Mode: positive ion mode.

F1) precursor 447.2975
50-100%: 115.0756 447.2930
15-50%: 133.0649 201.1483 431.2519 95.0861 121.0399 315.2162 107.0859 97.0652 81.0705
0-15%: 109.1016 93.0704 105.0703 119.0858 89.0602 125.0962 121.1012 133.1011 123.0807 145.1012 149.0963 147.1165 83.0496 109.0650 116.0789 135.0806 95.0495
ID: By mass alone: 149.0963 C10H13O+, 147.1165 C11H15+, 145.1012 C11H13+, 135.0806 C9H11O+, 125.0962 C8H13O+, 123.0807 C8H11O+, 121.1012 C9H13+, 119.0858 C9H11+, 115.0756 C6H11O2+, 109.1016 C8H13+, 109.0650 C7H9O+, 107.0859 C8H11+, 105.0703 C8H9+, 97.0652 C6H9O+, 95.0861 C7H11+, 95.0495 C6H7O+, 93.0704 C7H9+, 89.0602 C4H9O2+, 83.0496 C5H7O+, 81.0705 C6H9+. It comes off at 4.5 min.

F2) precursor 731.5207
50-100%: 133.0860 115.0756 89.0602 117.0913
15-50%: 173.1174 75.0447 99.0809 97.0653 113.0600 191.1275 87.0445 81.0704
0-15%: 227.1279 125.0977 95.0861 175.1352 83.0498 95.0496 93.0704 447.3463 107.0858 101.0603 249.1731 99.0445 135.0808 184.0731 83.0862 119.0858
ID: By mass alone: 135.0808 C9H11O+, 119.0858 C9H11+, 117.0913 C6H13O2+, 115.0756 C6H11O2+, 113.0600 C6H9O2+, 107.0858 C8H11+, 101.0603 C5H9O2+, 99.0809 C6H11O+, 99.0445 C5H7O2+, 97.0653 C6H9O+, 95.0861 C7H11+, 95.0496 C6H7O+, 93.0704 C7H9+, 89.0602 C4H9O2+, 87.0445 C4H7O2+, 83.0862 C6H11+, 83.0498 C5H7O+, 81.0704 C6H9+, 75.0447 C3H7O2+. Possible markers: 89.0602 (polyethylene glycol unit). It comes off at 4.4 min.

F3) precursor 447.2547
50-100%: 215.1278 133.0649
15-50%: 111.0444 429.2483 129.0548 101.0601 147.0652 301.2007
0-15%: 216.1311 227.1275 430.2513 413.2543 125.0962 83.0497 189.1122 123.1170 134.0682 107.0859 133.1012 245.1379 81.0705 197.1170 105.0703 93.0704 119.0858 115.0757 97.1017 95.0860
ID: By mass alone: 129.0548 C6H9O3+, 125.0962 C8H13O+, 123.1170 C9H15+, 111.0444 C6H7O2+, 107.0859 C8H11+, 105.0703 C8H9+, 101.0601 C5H9O2+, 83.0497 C5H7O+, 81.0705 C6H9+. It comes off at 4.4 min.

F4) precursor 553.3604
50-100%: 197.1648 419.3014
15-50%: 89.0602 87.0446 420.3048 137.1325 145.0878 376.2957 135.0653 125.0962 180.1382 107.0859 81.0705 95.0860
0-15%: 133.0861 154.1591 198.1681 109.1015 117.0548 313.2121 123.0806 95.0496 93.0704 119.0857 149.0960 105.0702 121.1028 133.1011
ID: By mass alone: 154.1591 C10H20N+, 137.1325 C10H17+, 125.0962 C8H13O+, 123.0806 C8H11O+, 119.0857 C9H11+, 117.0548 C5H9O3+, 109.1015 C8H13+, 107.0859 C8H11+, 105.0702 C8H9+, 95.0860 C7H11+, 95.0496 C6H7O+, 93.0704 C7H9+, 89.0602 C4H9O2+, 87.0446 C4H7O2+, 81.0705 C6H9+. Possible markers: 89.0602 (polyethylene glycol unit). Ranked ion formulas (unconfirmed): C26H54N2O8P+, score 0.09. It comes off at 4.4 min.

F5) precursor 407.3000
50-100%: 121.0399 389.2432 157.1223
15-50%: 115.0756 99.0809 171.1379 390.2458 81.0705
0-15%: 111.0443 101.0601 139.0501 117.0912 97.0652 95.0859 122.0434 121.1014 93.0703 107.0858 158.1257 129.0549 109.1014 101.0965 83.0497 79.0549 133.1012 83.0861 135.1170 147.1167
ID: Best ion formula, uncertain: C21H43O7+. Another ion of the same compound would help confirm this. It comes off at 4.6 min.

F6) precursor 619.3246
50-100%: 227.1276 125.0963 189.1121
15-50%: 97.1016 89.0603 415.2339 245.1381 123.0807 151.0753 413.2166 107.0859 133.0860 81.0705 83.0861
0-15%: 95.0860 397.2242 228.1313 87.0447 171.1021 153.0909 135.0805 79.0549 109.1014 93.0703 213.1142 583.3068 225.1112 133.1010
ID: By mass alone: 171.1021 C9H15O3+, 135.0805 C9H11O+, 125.0963 C8H13O+, 123.0807 C8H11O+, 109.1014 C8H13+, 107.0859 C8H11+, 97.1016 C7H13+, 95.0860 C7H11+, 93.0703 C7H9+, 89.0603 C4H9O2+, 87.0447 C4H7O2+, 83.0861 C6H11+, 81.0705 C6H9+, 79.0549 C6H7+. Possible markers: 89.0603 (polyethylene glycol unit). Ranked ion formulas (unconfirmed): C37H47O8+, score 0.18. It comes off at 4.4 min.

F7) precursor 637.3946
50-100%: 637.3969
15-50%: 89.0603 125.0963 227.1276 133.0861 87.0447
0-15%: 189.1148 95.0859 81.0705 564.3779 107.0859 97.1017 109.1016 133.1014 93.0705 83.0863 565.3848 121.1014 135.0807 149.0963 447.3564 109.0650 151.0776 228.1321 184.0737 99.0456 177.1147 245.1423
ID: Best ion formula, uncertain: C33H58NaO10+. The call may need more than this one scan. (p = 0.61). It comes off at 4.6 min.
Peaks:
  m/z 81.0705 C6H9+
  m/z 83.0863 C6H11+
  m/z 87.0447 C4H7O2+
  m/z 89.0603 C4H9O2+
  m/z 93.0705 C7H9+
  m/z 95.0859 C7H11+
  m/z 97.1017 C7H13+
  m/z 107.0859 C8H11+
  m/z 109.0650 C7H9O+
  m/z 109.1016 C8H13+
  m/z 121.1014 C9H13+
  m/z 125.0963 C8H13O+
  m/z 135.0807 C9H11O+
  m/z 149.0963 C10H13O+
  m/z 184.0737 C9H12O4+•
  m/z 227.1276 C12H19O4+
  m/z 637.3969 C33H58NaO10+ precursor

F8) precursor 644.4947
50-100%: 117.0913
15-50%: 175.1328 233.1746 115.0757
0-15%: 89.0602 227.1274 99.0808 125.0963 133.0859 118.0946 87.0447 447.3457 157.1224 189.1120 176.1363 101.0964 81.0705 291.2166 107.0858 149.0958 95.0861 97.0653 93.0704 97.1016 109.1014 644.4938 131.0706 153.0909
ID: By mass alone: 157.1224 C9H17O2+, 125.0963 C8H13O+, 117.0913 C6H13O2+, 115.0757 C6H11O2+, 99.0808 C6H11O+, 89.0602 C4H9O2+, 87.0447 C4H7O2+. It comes off at 4.5 min.

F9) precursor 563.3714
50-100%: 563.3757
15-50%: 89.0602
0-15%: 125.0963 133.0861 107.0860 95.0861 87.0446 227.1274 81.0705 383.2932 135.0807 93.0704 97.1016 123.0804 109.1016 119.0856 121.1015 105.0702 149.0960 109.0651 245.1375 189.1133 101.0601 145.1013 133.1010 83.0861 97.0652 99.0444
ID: By mass alone: 145.1013 C11H13+, 135.0807 C9H11O+, 125.0963 C8H13O+, 123.0804 C8H11O+, 121.1015 C9H13+, 119.0856 C9H11+, 109.1016 C8H13+, 109.0651 C7H9O+, 107.0860 C8H11+, 105.0702 C8H9+, 101.0601 C5H9O2+, 99.0444 C5H7O2+, 97.1016 C7H13+, 97.0652 C6H9O+, 95.0861 C7H11+, 93.0704 C7H9+, 89.0602 C4H9O2+, 87.0446 C4H7O2+, 83.0861 C6H11+, 81.0705 C6H9+. Possible markers: 89.0602 (polyethylene glycol unit). It comes off at 4.5 min.

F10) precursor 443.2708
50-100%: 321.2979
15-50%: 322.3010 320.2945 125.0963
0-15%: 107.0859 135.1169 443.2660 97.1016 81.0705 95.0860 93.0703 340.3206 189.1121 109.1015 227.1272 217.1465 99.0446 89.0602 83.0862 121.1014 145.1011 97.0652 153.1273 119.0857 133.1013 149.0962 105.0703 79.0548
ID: By mass alone: 149.0962 C10H13O+, 145.1011 C11H13+, 135.1169 C10H15+, 125.0963 C8H13O+, 121.1014 C9H13+, 119.0857 C9H11+, 109.1015 C8H13+, 107.0859 C8H11+, 105.0703 C8H9+, 99.0446 C5H7O2+, 97.1016 C7H13+, 97.0652 C6H9O+, 95.0860 C7H11+, 93.0703 C7H9+, 89.0602 C4H9O2+, 83.0862 C6H11+, 81.0705 C6H9+, 79.0548 C6H7+. It comes off at 4.5 min.

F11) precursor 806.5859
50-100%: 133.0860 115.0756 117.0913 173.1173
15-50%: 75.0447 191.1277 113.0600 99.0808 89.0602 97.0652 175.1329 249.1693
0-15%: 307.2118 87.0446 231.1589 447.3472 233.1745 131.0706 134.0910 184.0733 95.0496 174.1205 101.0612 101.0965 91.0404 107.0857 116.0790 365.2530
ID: C39H84NO15+; most likely C39H80O15 as [M+NH4]+. No structure assigned. (p = 0.74). It comes off at 4.6 min.
Peaks:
  m/z 75.0447 C3H7O2+
  m/z 87.0446 C4H7O2+
  m/z 89.0602 C4H9O2+
  m/z 95.0496 C6H7O+
  m/z 97.0652 C6H9O+
  m/z 99.0808 C6H11O+
  m/z 101.0965 C6H13O+
  m/z 107.0857 C8H11+
  m/z 113.0600 C6H9O2+
  m/z 115.0756 C6H11O2+
  m/z 117.0913 C6H13O2+
  m/z 131.0706 C6H11O3+
  m/z 173.1173 C9H17O3+
  m/z 175.1329 C9H19O3+
  m/z 191.1277 C9H19O4+
  m/z 231.1589 C12H23O4+
  m/z 233.1745 C12H25O4+
  m/z 249.1693 C12H25O5+
  m/z 307.2118 C15H31O6+
  m/z 365.2530 C18H37O7+

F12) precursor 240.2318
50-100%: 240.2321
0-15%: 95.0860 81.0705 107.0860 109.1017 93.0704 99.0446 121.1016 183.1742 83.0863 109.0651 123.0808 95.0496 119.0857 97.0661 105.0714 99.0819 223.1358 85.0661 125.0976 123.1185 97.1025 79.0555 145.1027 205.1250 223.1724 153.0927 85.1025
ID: Ion formula C15H30NO+; adduct and structure open. It comes off at 4.4 min.

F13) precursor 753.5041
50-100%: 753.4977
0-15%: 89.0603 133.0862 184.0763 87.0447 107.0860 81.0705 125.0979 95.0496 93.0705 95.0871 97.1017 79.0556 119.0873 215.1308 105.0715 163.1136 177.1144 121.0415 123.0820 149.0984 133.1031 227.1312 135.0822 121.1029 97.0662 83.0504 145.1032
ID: By mass alone: 107.0860 C8H11+, 97.1017 C7H13+, 95.0496 C6H7O+, 93.0705 C7H9+, 89.0603 C4H9O2+, 87.0447 C4H7O2+, 81.0705 C6H9+. Possible markers: 89.0603 (polyethylene glycol unit). It comes off at 4.4 min.

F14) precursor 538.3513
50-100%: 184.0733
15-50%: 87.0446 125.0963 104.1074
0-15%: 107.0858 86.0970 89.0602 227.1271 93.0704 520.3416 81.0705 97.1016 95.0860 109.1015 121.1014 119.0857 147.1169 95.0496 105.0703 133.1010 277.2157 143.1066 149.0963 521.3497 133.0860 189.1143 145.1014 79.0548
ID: Tentatively the lipid LPC 18:1;O (C26H52NO8P, [M+H]+). (p = 0.56). It comes off at 4.5 min.
Peaks:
  m/z 79.0548 C6H7+
  m/z 81.0705 C6H9+
  m/z 86.0970 C5H12N+
  m/z 87.0446 C4H7O2+
  m/z 89.0602 C4H9O2+
  m/z 93.0704 C7H9+
  m/z 95.0496 C6H7O+
  m/z 95.0860 C7H11+
  m/z 97.1016 C7H13+
  m/z 104.1074 C5H14NO+
  m/z 105.0703 C8H9+
  m/z 107.0858 C8H11+
  m/z 109.1015 C8H13+
  m/z 119.0857 C9H11+
  m/z 121.1014 C9H13+
  m/z 125.0963 C8H13O+
  m/z 143.1066 C8H15O2+
  m/z 145.1014 C11H13+
  m/z 147.1169 C11H15+
  m/z 149.0963 C10H13O+
  m/z 184.0733 C5H15NO4P+
  m/z 277.2157 C18H29O2+
  m/z 520.3416 C26H51NO7P+ loss of H2O

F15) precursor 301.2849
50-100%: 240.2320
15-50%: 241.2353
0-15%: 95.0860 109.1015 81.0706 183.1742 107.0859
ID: Likely lauramidopropyl dimethylamine oxide, CCCCCCCCCCCC(=O)NCCC[N+](C)(C)[O-] or a close isomer (C17H36N2O2, [M+H]+). Class: Fatty Acyls. (p = 0.75). It comes off at 4.6 min.
Chance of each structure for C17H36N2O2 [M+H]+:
  lauramidopropyl dimethylamine oxide, CCCCCCCCCCCC(=O)NCCC[N+](C)(C)[O-], p=0.75
  not listed, p=0.25
Peaks:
  m/z 95.0860 C7H11+
  m/z 240.2320 C15H30NO+ loss of C2H7NO

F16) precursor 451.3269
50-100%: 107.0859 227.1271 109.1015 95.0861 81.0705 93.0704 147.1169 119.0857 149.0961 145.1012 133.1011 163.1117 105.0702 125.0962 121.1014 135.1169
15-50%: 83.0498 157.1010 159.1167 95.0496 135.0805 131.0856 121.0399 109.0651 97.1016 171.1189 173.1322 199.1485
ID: By mass alone: 173.1322 C13H17+, 159.1167 C12H15+, 157.1010 C12H13+, 147.1169 C11H15+, 145.1012 C11H13+, 135.1169 C10H15+, 135.0805 C9H11O+, 131.0856 C10H11+, 125.0962 C8H13O+, 121.1014 C9H13+, 119.0857 C9H11+, 109.1015 C8H13+, 109.0651 C7H9O+, 107.0859 C8H11+, 105.0702 C8H9+, 97.1016 C7H13+, 95.0861 C7H11+, 95.0496 C6H7O+, 93.0704 C7H9+, 83.0498 C5H7O+, 81.0705 C6H9+. Ranked ion formulas (unconfirmed): C24H43N4O4+, score 0.09. It comes off at 4.4 min.

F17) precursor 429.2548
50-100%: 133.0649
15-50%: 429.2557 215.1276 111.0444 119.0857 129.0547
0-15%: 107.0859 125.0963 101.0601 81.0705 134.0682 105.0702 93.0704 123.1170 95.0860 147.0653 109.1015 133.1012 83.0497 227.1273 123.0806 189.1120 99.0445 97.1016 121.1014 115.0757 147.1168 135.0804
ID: By mass alone: 147.1168 C11H15+, 129.0547 C6H9O3+, 125.0963 C8H13O+, 123.1170 C9H15+, 123.0806 C8H11O+, 121.1014 C9H13+, 119.0857 C9H11+, 115.0757 C6H11O2+, 111.0444 C6H7O2+, 109.1015 C8H13+, 107.0859 C8H11+, 105.0702 C8H9+, 101.0601 C5H9O2+, 99.0445 C5H7O2+, 97.1016 C7H13+, 95.0860 C7H11+, 93.0704 C7H9+, 83.0497 C5H7O+, 81.0705 C6H9+. Ranked ion formulas (unconfirmed): C16H37N4O9+, score 0.12. It comes off at 4.4 min.

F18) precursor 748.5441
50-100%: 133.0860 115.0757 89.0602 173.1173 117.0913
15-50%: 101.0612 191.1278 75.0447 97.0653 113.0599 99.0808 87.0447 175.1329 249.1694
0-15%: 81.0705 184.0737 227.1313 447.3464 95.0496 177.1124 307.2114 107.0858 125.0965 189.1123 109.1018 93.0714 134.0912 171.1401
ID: C36H78NO14+; most likely C36H74O14 as [M+NH4]+. No structure assigned. (p = 0.77). It comes off at 4.4 min.
Peaks:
  m/z 75.0447 C3H7O2+
  m/z 81.0705 C6H9+
  m/z 87.0447 C4H7O2+
  m/z 89.0602 C4H9O2+
  m/z 95.0496 C6H7O+
  m/z 97.0653 C6H9O+
  m/z 99.0808 C6H11O+
  m/z 107.0858 C8H11+
  m/z 109.1018 C8H13+
  m/z 113.0599 C6H9O2+
  m/z 115.0757 C6H11O2+
  m/z 117.0913 C6H13O2+
  m/z 125.0965 C8H13O+
  m/z 173.1173 C9H17O3+
  m/z 175.1329 C9H19O3+
  m/z 177.1124 C8H17O4+
  m/z 184.0737 C9H12O4+•
  m/z 189.1123 C9H17O4+
  m/z 191.1278 C9H19O4+
  m/z 227.1313 C15H17NO+•
  m/z 249.1694 C12H25O5+
  m/z 307.2114 C15H31O6+

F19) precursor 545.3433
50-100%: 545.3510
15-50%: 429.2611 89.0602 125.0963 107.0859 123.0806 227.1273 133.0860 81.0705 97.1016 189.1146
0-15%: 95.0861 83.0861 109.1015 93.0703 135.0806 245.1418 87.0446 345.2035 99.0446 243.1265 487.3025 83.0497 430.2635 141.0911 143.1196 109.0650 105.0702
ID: By mass alone: 141.0911 C8H13O2+, 135.0806 C9H11O+, 125.0963 C8H13O+, 123.0806 C8H11O+, 109.1015 C8H13+, 109.0650 C7H9O+, 107.0859 C8H11+, 105.0702 C8H9+, 99.0446 C5H7O2+, 97.1016 C7H13+, 95.0861 C7H11+, 93.0703 C7H9+, 89.0602 C4H9O2+, 87.0446 C4H7O2+, 83.0861 C6H11+, 83.0497 C5H7O+, 81.0705 C6H9+. Possible markers: 89.0602 (polyethylene glycol unit). Ranked ion formulas (unconfirmed): C27H49N2O9+, score 0.46. It comes off at 4.5 min.

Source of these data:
Source given for the study: environmental samples
MS platform: Q Exactive
Study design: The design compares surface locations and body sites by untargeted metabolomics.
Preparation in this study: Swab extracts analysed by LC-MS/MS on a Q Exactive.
Sample: area: passenger; material: car surface swab
Dataset: MS Human habitat Group 3
